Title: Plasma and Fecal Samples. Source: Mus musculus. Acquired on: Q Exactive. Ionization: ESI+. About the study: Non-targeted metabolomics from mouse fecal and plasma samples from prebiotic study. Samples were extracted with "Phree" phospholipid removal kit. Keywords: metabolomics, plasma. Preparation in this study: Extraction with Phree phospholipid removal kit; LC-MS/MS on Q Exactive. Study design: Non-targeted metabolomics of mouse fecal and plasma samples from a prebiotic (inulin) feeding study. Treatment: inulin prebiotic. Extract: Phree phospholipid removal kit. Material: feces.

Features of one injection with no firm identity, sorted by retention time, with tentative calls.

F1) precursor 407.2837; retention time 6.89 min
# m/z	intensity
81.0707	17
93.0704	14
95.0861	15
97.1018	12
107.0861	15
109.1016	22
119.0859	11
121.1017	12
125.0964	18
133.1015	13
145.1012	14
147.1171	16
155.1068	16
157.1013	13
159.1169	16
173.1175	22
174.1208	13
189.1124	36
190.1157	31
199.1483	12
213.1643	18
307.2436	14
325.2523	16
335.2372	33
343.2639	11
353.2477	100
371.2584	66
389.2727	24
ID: Neutral losses: H2O to 389.2727. Low-mass fragments fit 159.1169 C12H15+, 157.1013 C12H13+, 147.1171 C11H15+, 145.1012 C11H13+, 133.1015 C10H13+, 125.0964 C8H13O+, 121.1017 C9H13+, 119.0859 C9H11+, 109.1016 C8H13+, 107.0861 C8H11+, 97.1018 C7H13+, 95.0861 C7H11+, 93.0704 C7H9+, 81.0707 C6H9+. No confident formula. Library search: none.

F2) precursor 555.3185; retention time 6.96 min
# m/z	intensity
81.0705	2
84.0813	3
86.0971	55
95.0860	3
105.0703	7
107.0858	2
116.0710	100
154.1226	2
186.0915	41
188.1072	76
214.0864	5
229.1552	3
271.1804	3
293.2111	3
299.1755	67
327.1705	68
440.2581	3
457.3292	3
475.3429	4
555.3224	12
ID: Low-mass fragments fit 116.0710 C5H10NO2+, 105.0703 C8H9+, 86.0971 C5H12N+. Commonly read as 86.0971 (leucine or isoleucine immonium), though other structures fit. Formula candidates: C30H43N4O6+, score 0.09. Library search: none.

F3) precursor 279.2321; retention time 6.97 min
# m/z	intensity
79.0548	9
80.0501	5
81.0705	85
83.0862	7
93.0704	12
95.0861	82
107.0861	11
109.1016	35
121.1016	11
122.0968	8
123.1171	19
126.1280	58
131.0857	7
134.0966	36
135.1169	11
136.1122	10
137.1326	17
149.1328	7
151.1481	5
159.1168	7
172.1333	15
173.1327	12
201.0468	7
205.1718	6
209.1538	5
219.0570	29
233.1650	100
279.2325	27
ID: The ion is C18H31O2+.
Peak formulas, by exact mass: 79.0548 C6H7+; 81.0705 C6H9+ loss of C12H22O2; 83.0862 C6H11+ loss of C12H20O2; 93.0704 C7H9+ loss of C11H22O2; 95.0861 C7H11+ loss of C11H20O2; 107.0861 C8H11+ loss of C10H20O2; 109.1016 C8H13+ loss of C10H18O2; 121.1016 C9H13+ loss of C9H18O2; 123.1171 C9H15+ loss of C9H16O2; 131.0857 C10H11+ loss of C8H20O2; 135.1169 C10H15+ loss of C8H16O2; 137.1326 C10H17+ loss of C8H14O2; 149.1328 C11H17+ loss of C7H14O2; 151.1481 C11H19+ loss of C7H12O2; 209.1538 C13H21O2+ loss of C5H10; 279.2325 precursor
